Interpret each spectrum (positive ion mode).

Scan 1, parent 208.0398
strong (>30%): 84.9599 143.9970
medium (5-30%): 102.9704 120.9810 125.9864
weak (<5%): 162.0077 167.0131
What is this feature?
Reads as calcium adduct ion (CaC7H10N3O2+). Retention 5.0 min.

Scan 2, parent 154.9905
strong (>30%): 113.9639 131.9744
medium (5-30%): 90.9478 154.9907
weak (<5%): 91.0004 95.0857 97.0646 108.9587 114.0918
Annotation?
Reads as iron adduct ion (FeC4H7N2O+). Retention 5.0 min.

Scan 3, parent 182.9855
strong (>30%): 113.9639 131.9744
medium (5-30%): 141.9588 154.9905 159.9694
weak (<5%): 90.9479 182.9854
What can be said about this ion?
Reads as inorganic or metal-containing ion. Retention 5.0 min.

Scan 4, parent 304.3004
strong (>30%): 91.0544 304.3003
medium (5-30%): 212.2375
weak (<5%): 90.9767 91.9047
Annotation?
Likely Benzododecinium, CCCCCCCCCCCC[N+](C)(C)Cc1ccccc1 or a close isomer (C21H38N, [M]+). Retention 5.1 min.
Chance of each structure for C21H38N [M]+: 0.82 Benzododecinium, CCCCCCCCCCCC[N+](C)(C)Cc1ccccc1 | 0.18 other

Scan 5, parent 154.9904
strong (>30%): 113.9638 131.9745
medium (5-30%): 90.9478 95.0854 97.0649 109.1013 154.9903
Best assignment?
Reads as iron adduct ion (FeC4H7N2O+). Retention 5.1 min.

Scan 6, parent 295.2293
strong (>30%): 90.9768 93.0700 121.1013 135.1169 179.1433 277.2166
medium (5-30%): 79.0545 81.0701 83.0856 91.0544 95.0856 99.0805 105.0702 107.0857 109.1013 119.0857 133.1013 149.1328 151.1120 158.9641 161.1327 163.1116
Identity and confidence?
Tentative composition C18H31O3+. Retention 5.2 min.

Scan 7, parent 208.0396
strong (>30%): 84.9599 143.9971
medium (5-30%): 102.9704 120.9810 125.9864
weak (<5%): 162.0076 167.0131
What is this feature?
Reads as calcium adduct ion (CaC7H10N3O2+). Retention 5.3 min.

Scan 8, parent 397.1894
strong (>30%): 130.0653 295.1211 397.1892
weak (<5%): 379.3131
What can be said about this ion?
Low-mass fragments fit 130.0653 C9H8N+. Formula candidates: C20H30ClN2O4+ (83% of fragment height). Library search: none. Retention 5.3 min.

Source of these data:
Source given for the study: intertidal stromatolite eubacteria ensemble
Acquired on: Q Exactive
Preparation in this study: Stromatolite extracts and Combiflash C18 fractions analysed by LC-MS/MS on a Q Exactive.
Sample: setting: intertidal pool
Study: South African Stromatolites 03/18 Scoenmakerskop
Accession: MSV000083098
